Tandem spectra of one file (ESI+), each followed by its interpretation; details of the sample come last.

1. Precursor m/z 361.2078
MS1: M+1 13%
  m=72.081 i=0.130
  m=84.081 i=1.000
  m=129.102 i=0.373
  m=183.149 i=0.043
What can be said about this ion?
[M+H]+ of C15H28N4O6; a weak lead is Lys-Val-Asp, CC(C)C(NC(=O)C(N)CCCCN)C(=O)NC(CC(=O)O)C(=O)O or something close to it. Elutes at 12.5 min. Collision energy 50.
Possible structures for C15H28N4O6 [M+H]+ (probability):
Lys-Val-Asp, CC(C)C(NC(=O)C(N)CCCCN)C(=O)NC(CC(=O)O)C(=O)O (0.46)
something else (0.54)
Fragment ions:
72.081 C4H10N+
84.081 C5H10N+
129.102 C6H13N2O+
183.149 C10H19N2O+

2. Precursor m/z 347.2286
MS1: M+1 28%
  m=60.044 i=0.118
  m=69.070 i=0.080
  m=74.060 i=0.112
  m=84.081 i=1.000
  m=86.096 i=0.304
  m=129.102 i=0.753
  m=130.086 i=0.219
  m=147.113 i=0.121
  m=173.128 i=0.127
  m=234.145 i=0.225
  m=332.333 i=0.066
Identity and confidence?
[M+H]+ of C15H30N4O5; a weak lead is Lys-Leu-Ser, CC(C)CC(NC(=O)C(N)CCCCN)C(=O)NC(CO)C(=O)O or something close to it. Likely class: Polypeptides. Elutes at 12.5 min. Collision energy 50.
Possible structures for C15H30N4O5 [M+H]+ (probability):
Lys-Leu-Ser, CC(C)CC(NC(=O)C(N)CCCCN)C(=O)NC(CO)C(=O)O (0.20)
Lys-Ile-Ser, CCC(C)C(NC(=O)C(N)CCCCN)C(=O)NC(CO)C(=O)O (0.05)
something else (0.75)
Fragment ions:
60.044 C2H6NO+
69.070 C5H9+
74.060 C3H8NO+
84.081 C5H10N+
86.096 C5H12N+
129.102 C6H13N2O+
130.086 C6H12NO2+
147.113 C6H15N2O2+
173.128 C8H17N2O2+
234.145 C9H20N3O4+

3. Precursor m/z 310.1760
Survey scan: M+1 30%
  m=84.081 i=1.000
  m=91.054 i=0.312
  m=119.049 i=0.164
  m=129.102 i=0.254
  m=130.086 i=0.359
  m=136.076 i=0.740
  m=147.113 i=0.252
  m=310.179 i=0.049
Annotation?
Likely tyrosyllysine, NCCCCC(NC(=O)C(N)Cc1ccc(O)cc1)C(=O)O or a close isomer (C15H23N3O4, [M+H]+). Likely class: Carboxylic acids and derivatives. Elutes at 12.5 min. Collision energy 50.
Possible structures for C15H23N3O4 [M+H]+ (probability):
tyrosyllysine, NCCCCC(NC(=O)C(N)Cc1ccc(O)cc1)C(=O)O (0.73)
something else (0.27)
Fragment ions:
84.081 C5H10N+
91.054 C7H7+
119.049 C8H7O+
129.102 C6H13N2O+
130.086 C6H12NO2+
136.076 C8H10NO+
147.113 C6H15N2O2+
310.179 C15H24N3O4+ precursor

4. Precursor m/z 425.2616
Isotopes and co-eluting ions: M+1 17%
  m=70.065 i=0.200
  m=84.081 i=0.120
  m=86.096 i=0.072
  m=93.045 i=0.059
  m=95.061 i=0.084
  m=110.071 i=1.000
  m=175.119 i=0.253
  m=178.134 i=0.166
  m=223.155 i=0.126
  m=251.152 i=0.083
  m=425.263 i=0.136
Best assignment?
[M+H]+ of C18H32N8O4; a weak lead is CC(C)CC(NC(=O)C(N)Cc1cnc[nH]1)C(=O)NC(CCCN=C(N)N)C(=O)O or something close to it. Likely class: Polypeptides. Elutes at 12.5 min. Collision energy 50.
Possible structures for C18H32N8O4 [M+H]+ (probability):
CC(C)CC(NC(=O)C(N)Cc1cnc[nH]1)C(=O)NC(CCCN=C(N)N)C(=O)O (0.17)
histidylisoleucylarginine, CCC(C)C(NC(=O)C(N)Cc1cnc[nH]1)C(=O)NC(CCCN=C(N)N)C(=O)O (0.11)
something else (0.72)
Fragment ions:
70.065 C4H8N+
84.081 C5H10N+
86.096 C5H12N+
93.045 C5H5N2+
95.061 C5H7N2+
110.071 C5H8N3+
175.119 C6H15N4O2+
178.134 C10H16N3+
223.155 C11H19N4O+
425.263 C18H33N8O4+ precursor

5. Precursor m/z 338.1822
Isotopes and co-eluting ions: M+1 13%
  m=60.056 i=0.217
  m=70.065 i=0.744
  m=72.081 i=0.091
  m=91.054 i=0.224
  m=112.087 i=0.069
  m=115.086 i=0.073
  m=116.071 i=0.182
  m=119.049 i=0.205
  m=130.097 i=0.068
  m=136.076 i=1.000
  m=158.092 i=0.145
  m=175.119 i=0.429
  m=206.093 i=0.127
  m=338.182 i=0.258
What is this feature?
Likely Kyotorphin, N=C(N)NCCCC(NC(=O)C(N)Cc1ccc(O)cc1)C(=O)O or a close isomer (C15H23N5O4, [M+H]+). Likely class: Carboxylic acids and derivatives. Elutes at 12.5 min. Collision energy 50.
Possible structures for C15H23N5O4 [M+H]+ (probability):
Kyotorphin, N=C(N)NCCCC(NC(=O)C(N)Cc1ccc(O)cc1)C(=O)O (0.82)
something else (0.18)
Fragment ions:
70.065 C4H8N+
72.081 C4H10N+
91.054 C7H7+
112.087 C5H10N3+
115.086 C5H11N2O+
116.071 C5H10NO2+
119.049 C8H7O+
130.097 C5H12N3O+
136.076 C8H10NO+
158.092 C6H12N3O2+
175.119 C6H15N4O2+
206.093 C10H12N3O2+
338.182 C15H24N5O4+ precursor

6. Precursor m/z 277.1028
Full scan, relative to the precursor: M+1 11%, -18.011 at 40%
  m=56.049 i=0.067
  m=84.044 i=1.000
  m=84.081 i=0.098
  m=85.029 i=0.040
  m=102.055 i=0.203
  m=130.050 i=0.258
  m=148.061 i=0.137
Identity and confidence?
[M+H]+ of C10H16N2O7; a weak lead is Glu-glu, NC(CCC(=O)O)C(=O)NC(CCC(=O)O)C(=O)O or something close to it. Elutes at 12.5 min. Collision energy 50.
Possible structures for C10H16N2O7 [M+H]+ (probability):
Glu-glu, NC(CCC(=O)O)C(=O)NC(CCC(=O)O)C(=O)O (0.70)
.gamma.-Glutamyl-L-glutamic Acid, NC(CCC(=O)NC(CCC(=O)O)C(=O)O)C(=O)O (0.07)
something else (0.23)
Fragment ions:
56.049 C3H6N+
84.044 C4H6NO+
84.081 C5H10N+
85.029 C4H5O2+
102.055 C4H8NO2+
130.050 C5H8NO3+
148.061 C5H10NO4+

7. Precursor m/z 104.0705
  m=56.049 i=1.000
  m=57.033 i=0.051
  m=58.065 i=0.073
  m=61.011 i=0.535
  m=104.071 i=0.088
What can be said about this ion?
Likely formula C4H9NO2 ([M+H]+, ion C4H10NO2+). Elutes at 12.5 min. Collision energy 50.
Possible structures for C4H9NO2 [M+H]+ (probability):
(3-aminooxetan-3-yl)methanol, NC1(CO)COC1 (0.11)
something else (0.89)
Fragment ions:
56.049 C3H6N+
57.033 C3H5O+
58.065 C3H8N+
104.071 C4H10NO2+ precursor

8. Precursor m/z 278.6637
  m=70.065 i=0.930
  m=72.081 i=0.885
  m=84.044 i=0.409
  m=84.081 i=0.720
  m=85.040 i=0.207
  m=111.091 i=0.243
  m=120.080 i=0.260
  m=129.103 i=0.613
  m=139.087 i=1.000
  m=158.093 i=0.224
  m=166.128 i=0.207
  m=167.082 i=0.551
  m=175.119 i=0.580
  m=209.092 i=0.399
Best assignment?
By mass alone: 72.081 C4H10N+, 70.065 C4H8N+. Often a marker: 70.065 (proline immonium); isomers are possible. Elutes at 12.5 min. Collision energy 50.

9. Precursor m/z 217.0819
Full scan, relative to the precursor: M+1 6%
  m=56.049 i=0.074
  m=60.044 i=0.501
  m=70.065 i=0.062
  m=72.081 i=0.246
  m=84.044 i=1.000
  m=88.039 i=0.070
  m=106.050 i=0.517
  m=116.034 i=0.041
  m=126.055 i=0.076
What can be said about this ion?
[M+H]+ of C8H12N2O5; a weak lead is O=C1CCC(C(=O)NC(CO)C(=O)O)N1 or something close to it. Likely class: Carboxylic acids and derivatives. Elutes at 12.5 min. Collision energy 50.
Possible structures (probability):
O=C1CCC(C(=O)NC(CO)C(=O)O)N1 as [M+H]+ (0.46)
H-glu-ser-oh, NC(CCC(=O)O)C(=O)NC(CO)C(=O)O as [M+H-H2O]+ (0.09)
something else (0.45)
Fragment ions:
56.049 C3H6N+
60.044 C2H6NO+
70.065 C4H8N+
72.081 C4H10N+
84.044 C4H6NO+
88.039 C3H6NO2+
106.050 C3H8NO3+
116.034 C4H6NO3+
126.055 C6H8NO2+

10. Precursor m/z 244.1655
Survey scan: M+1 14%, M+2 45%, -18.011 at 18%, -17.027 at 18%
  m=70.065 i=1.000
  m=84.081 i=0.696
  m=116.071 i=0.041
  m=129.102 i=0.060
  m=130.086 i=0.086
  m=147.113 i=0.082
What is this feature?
[M+H]+ of C11H21N3O3; a weak lead is Lysylproline, NCCCCC(N)C(=O)N1CCCC1C(=O)O or something close to it. Elutes at 12.5 min. Collision energy 50.
Possible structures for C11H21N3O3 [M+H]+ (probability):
Lysylproline, NCCCCC(N)C(=O)N1CCCC1C(=O)O (0.17)
prolyllysine, NCCCCC(NC(=O)C1CCCN1)C(=O)O (0.14)
something else (0.69)
Fragment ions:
70.065 C4H8N+
84.081 C5H10N+
116.071 C5H10NO2+
129.102 C6H13N2O+
130.086 C6H12NO2+
147.113 C6H15N2O2+

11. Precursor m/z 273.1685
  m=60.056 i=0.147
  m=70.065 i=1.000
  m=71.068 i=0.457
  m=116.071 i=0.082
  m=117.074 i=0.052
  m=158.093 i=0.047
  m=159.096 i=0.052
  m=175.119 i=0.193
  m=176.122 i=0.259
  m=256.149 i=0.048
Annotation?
By mass alone: 70.065 C4H8N+. Often a marker: 70.065 (proline immonium); isomers are possible. The spectrum may be mixed. Elutes at 12.5 min. Collision energy 50.

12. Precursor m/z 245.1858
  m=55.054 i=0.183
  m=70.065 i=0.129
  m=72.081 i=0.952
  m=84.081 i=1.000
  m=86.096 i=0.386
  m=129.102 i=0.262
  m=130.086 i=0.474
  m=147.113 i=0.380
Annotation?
By mass alone: 147.113 C6H15N2O2+, 130.086 C6H12NO2+, 129.102 C6H13N2O+, 86.096 C5H12N+, 84.081 C5H10N+, 72.081 C4H10N+, 70.065 C4H8N+, 55.054 C4H7+. Often a marker: 86.096 (leucine or isoleucine immonium), 84.081 (lysine or pipecolate immonium); isomers are possible. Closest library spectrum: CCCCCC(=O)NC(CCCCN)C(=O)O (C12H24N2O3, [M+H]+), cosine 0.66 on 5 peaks; too weak to name it. Elutes at 12.5 min. Collision energy 50.

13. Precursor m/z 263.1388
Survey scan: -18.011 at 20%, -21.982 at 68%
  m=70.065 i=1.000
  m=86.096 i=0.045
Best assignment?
Ion formula probably C14H19N2O3+. May be an in-source fragment. Elutes at 12.6 min. Collision energy 50.
Fragment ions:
70.065 C4H8N+
86.096 C5H12N+

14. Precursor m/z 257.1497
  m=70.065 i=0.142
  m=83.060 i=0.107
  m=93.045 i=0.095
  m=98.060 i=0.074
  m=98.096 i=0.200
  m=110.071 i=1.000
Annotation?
Ion formula probably C12H21N2O4+. A better scan would help confirm this. The spectrum may be mixed. Elutes at 12.6 min. Collision energy 50.

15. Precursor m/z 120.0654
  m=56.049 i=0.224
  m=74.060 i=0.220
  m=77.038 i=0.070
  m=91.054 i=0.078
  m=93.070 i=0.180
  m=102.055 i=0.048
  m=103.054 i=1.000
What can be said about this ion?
Composition C4H10NO3+; not identified further. The spectrum may be mixed. Elutes at 12.6 min. Collision energy 50.

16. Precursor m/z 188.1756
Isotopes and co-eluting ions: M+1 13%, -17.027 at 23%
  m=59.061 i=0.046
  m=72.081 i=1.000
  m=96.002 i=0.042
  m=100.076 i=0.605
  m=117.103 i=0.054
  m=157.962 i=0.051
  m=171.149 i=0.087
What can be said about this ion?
[M+H]+ of C9H21N3O; best candidate, uncertain: N1-Acetylspermidine, CC(=O)NCCCNCCCCN. Likely class: Carboximidic acids and derivatives. Elutes at 12.6 min. Collision energy 50.
Possible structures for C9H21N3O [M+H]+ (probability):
N1-Acetylspermidine, CC(=O)NCCCNCCCCN (0.51)
N8-Acetylspermidine, CC(=O)NCCCCNCCCN (0.06)
something else (0.43)
Fragment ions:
72.081 C4H10N+
100.076 C5H10NO+
117.103 C5H13N2O+
171.149 C9H19N2O+

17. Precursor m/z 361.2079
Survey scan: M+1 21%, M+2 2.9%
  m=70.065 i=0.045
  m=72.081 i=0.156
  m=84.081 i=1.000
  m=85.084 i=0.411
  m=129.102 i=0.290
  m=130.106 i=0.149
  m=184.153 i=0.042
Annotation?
[M+H]+ of C15H28N4O6; a weak lead is Lys-Val-Asp, CC(C)C(NC(=O)C(N)CCCCN)C(=O)NC(CC(=O)O)C(=O)O or something close to it. Elutes at 12.6 min. Collision energy 50.
Possible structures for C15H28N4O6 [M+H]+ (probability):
Lys-Val-Asp, CC(C)C(NC(=O)C(N)CCCCN)C(=O)NC(CC(=O)O)C(=O)O (0.18)
something else (0.82)
Fragment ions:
70.065 C4H8N+
72.081 C4H10N+
84.081 C5H10N+
129.102 C6H13N2O+

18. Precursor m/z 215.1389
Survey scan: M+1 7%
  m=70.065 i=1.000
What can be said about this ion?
Likely H-Pro-Val-OH, CC(C)C(NC(=O)C1CCCN1)C(=O)O or a close isomer (C10H18N2O3, [M+H]+). Likely class: Carboxylic acids and derivatives. Elutes at 12.6 min. Collision energy 50.
Possible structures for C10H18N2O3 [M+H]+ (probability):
H-Pro-Val-OH, CC(C)C(NC(=O)C1CCCN1)C(=O)O (0.78)
something else (0.22)
Fragment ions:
70.065 C4H8N+

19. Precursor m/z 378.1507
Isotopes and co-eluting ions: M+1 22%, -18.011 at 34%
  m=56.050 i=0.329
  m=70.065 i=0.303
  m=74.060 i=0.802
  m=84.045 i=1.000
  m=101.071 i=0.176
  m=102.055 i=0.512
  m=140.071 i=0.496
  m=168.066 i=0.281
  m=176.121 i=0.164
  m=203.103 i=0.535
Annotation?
[M+H]+ of C14H23N3O9; a weak lead is Thr-Glu-Glu, CC(O)C(N)C(=O)NC(CCC(=O)O)C(=O)NC(CCC(=O)O)C(=O)O or something close to it. Elutes at 12.6 min. Collision energy 50.
Possible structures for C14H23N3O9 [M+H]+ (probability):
Thr-Glu-Glu, CC(O)C(N)C(=O)NC(CCC(=O)O)C(=O)NC(CCC(=O)O)C(=O)O (0.51)
something else (0.49)
Fragment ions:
56.050 C3H6N+
70.065 C4H8N+
74.060 C3H8NO+
84.045 C4H6NO+
101.071 C4H9N2O+
102.055 C4H8NO2+
140.071 C7H10NO2+
168.066 C8H10NO3+
203.103 C8H15N2O4+

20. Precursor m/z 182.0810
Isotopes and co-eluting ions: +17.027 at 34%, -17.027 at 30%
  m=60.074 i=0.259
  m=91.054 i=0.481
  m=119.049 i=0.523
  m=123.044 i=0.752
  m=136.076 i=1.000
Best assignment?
[M+H]+ of C9H11NO3; a weak lead is Tyrosine, NC(Cc1ccc(O)cc1)C(=O)O or something close to it. Elutes at 12.6 min. Collision energy 50.
Possible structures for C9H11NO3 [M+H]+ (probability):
Tyrosine, NC(Cc1ccc(O)cc1)C(=O)O (0.37)
o-Tyrosine, NC(Cc1ccccc1O)C(=O)O (0.04)
3-Hydroxyphenylalanine, NC(Cc1cccc(O)c1)C(=O)O (0.04)
something else (0.55)
Fragment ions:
91.054 C7H7+
119.049 C8H7O+
123.044 C7H7O2+
136.076 C8H10NO+

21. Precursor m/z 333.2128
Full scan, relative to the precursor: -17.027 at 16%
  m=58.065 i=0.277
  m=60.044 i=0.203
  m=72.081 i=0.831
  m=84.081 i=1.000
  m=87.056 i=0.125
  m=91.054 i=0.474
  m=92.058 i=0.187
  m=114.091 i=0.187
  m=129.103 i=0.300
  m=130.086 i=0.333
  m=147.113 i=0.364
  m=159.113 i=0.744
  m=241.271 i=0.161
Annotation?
[M+H]+ of C14H28N4O5; a weak lead is valylseryllysine, CC(C)C(N)C(=O)NC(CO)C(=O)NC(CCCCN)C(=O)O or something close to it. Elutes at 12.6 min. Collision energy 50.
Possible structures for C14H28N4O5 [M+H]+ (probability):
valylseryllysine, CC(C)C(N)C(=O)NC(CO)C(=O)NC(CCCCN)C(=O)O (0.37)
serylvalyllysine, CC(C)C(NC(=O)C(N)CO)C(=O)NC(CCCCN)C(=O)O (0.08)
something else (0.55)
Fragment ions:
58.065 C3H8N+
60.044 C2H6NO+
72.081 C4H10N+
84.081 C5H10N+
87.056 C3H7N2O+
91.054 C7H7+
114.091 C6H12NO+
129.103 C6H13N2O+
130.086 C6H12NO2+
147.113 C6H15N2O2+
159.113 C7H15N2O2+

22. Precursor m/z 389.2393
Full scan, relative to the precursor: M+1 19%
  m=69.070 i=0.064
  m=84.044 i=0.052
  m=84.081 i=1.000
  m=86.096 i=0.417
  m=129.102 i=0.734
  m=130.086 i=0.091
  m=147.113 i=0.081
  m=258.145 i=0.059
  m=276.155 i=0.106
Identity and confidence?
[M+H]+ of C17H32N4O6; a weak lead is Lys-Ile-Glu, CCC(C)C(NC(=O)C(N)CCCCN)C(=O)NC(CCC(=O)O)C(=O)O or something close to it. Likely class: Polypeptides. Elutes at 12.6 min. Collision energy 50.
Possible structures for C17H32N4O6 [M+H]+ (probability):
Lys-Ile-Glu, CCC(C)C(NC(=O)C(N)CCCCN)C(=O)NC(CCC(=O)O)C(=O)O (0.30)
Lys-Leu-Glu, CC(C)CC(NC(=O)C(N)CCCCN)C(=O)NC(CCC(=O)O)C(=O)O (0.11)
something else (0.59)
Fragment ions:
69.070 C5H9+
84.044 C4H6NO+
84.081 C5H10N+
86.096 C5H12N+
129.102 C6H13N2O+
130.086 C6H12NO2+
147.113 C6H15N2O2+
258.145 C11H20N3O4+
276.155 C11H22N3O5+

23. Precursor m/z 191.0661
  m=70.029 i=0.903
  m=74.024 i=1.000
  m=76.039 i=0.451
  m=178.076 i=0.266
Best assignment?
[M+H]+ of C6H10N2O5; best candidate, uncertain: H-ASP(GLY-OH)-OH, NC(CC(=O)NCC(=O)O)C(=O)O. Likely class: Carboxylic acids and derivatives. Elutes at 12.6 min. Collision energy 50.
Possible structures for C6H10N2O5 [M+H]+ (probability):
H-ASP(GLY-OH)-OH, NC(CC(=O)NCC(=O)O)C(=O)O (0.56)
NC(CC(=O)O)C(=O)NCC(=O)O (0.08)
something else (0.36)
Fragment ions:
70.029 C3H4NO+
74.024 C2H4NO2+
76.039 C2H6NO2+

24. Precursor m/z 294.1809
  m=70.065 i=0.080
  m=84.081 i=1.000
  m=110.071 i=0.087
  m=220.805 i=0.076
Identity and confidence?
Likely formula C15H23N3O3 ([M+H]+, ion C15H24N3O3+). Elutes at 12.6 min. Collision energy 50.
Fragment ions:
70.065 C4H8N+
84.081 C5H10N+
110.071 C5H8N3+

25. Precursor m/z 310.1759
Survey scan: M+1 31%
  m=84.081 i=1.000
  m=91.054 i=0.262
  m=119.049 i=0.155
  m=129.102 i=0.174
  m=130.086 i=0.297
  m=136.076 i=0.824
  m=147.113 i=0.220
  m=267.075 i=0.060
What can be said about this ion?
Likely tyrosyllysine, NCCCCC(NC(=O)C(N)Cc1ccc(O)cc1)C(=O)O or a close isomer (C15H23N3O4, [M+H]+). Likely class: Carboxylic acids and derivatives. Elutes at 12.6 min. Collision energy 50.
Possible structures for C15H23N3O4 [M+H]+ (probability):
tyrosyllysine, NCCCCC(NC(=O)C(N)Cc1ccc(O)cc1)C(=O)O (0.73)
something else (0.27)
Fragment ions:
84.081 C5H10N+
91.054 C7H7+
119.049 C8H7O+
129.102 C6H13N2O+
130.086 C6H12NO2+
136.076 C8H10NO+
147.113 C6H15N2O2+

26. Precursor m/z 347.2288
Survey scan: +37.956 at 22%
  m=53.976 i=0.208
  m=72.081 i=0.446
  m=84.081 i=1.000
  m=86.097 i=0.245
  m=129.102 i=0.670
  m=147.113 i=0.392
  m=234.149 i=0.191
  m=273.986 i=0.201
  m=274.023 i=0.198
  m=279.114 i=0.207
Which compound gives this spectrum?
[M+H]+ of C15H30N4O5; a weak lead is isoleucylseryllysine, CCC(C)C(N)C(=O)NC(CO)C(=O)NC(CCCCN)C(=O)O or something close to it. Likely class: Polypeptides. Elutes at 12.6 min. Collision energy 50.
Possible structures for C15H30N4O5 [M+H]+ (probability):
isoleucylseryllysine, CCC(C)C(N)C(=O)NC(CO)C(=O)NC(CCCCN)C(=O)O (0.22)
Leu-Ser-Lys, CC(C)CC(N)C(=O)NC(CO)C(=O)NC(CCCCN)C(=O)O (0.03)
something else (0.75)
Fragment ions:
72.081 C4H10N+
84.081 C5H10N+
86.097 C5H12N+
129.102 C6H13N2O+
147.113 C6H15N2O2+
234.149 C14H20NO2+

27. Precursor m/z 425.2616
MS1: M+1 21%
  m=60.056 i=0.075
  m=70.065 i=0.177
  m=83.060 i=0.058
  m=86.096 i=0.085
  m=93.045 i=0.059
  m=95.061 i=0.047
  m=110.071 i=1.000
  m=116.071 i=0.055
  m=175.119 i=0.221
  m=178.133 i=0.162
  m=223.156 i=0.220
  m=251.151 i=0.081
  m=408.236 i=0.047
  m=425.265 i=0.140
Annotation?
[M+H]+ of C18H32N8O4; a weak lead is CC(C)CC(NC(=O)C(N)Cc1cnc[nH]1)C(=O)NC(CCCN=C(N)N)C(=O)O or something close to it. Elutes at 12.6 min. Collision energy 50.
Possible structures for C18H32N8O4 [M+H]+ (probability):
CC(C)CC(NC(=O)C(N)Cc1cnc[nH]1)C(=O)NC(CCCN=C(N)N)C(=O)O (0.17)
histidylisoleucylarginine, CCC(C)C(NC(=O)C(N)Cc1cnc[nH]1)C(=O)NC(CCCN=C(N)N)C(=O)O (0.11)
something else (0.72)
Fragment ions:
70.065 C4H8N+
83.060 C4H7N2+
86.096 C5H12N+
93.045 C5H5N2+
95.061 C5H7N2+
110.071 C5H8N3+
116.071 C5H10NO2+
175.119 C6H15N4O2+
178.133 C10H16N3+
223.156 C11H19N4O+
251.151 C12H19N4O2+
425.265 C18H33N8O4+ precursor

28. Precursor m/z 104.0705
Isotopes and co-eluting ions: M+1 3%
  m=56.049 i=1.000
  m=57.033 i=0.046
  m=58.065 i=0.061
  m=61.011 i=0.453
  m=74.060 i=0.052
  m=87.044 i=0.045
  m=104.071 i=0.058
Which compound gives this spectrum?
Likely formula C4H9NO2 ([M+H]+, ion C4H10NO2+). Elutes at 12.6 min. Collision energy 50.
Possible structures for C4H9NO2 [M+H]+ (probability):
(3-aminooxetan-3-yl)methanol, NC1(CO)COC1 (0.11)
something else (0.89)
Fragment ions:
56.049 C3H6N+
57.033 C3H5O+
58.065 C3H8N+
74.060 C3H8NO+
87.044 C4H7O2+
104.071 C4H10NO2+ precursor

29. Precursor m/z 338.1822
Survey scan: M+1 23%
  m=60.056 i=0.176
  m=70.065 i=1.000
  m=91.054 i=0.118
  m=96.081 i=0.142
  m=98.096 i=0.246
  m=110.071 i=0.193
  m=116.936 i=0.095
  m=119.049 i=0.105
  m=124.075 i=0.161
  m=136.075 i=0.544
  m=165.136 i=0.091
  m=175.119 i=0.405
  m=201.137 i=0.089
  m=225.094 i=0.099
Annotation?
Likely Kyotorphin, N=C(N)NCCCC(NC(=O)C(N)Cc1ccc(O)cc1)C(=O)O or a close isomer (C15H23N5O4, [M+H]+). Likely class: Carboxylic acids and derivatives. Elutes at 12.6 min. Collision energy 50.
Possible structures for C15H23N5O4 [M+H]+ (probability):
Kyotorphin, N=C(N)NCCCC(NC(=O)C(N)Cc1ccc(O)cc1)C(=O)O (0.76)
something else (0.24)
Fragment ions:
70.065 C4H8N+
91.054 C7H7+
96.081 C6H10N+
98.096 C6H12N+
110.071 C5H8N3+
119.049 C8H7O+
124.075 C7H10NO+
136.075 C8H10NO+
175.119 C6H15N4O2+

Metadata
Organism: Escherichia coli
Instrument: Thermo Orbitrap Exploris 240
Sample: time: 2 h; dose: 4x MIC; material: culture supernatant; strain: clinical isolate; timepoint: 2h; sample source: E coli bacteria medium supernatant
Project: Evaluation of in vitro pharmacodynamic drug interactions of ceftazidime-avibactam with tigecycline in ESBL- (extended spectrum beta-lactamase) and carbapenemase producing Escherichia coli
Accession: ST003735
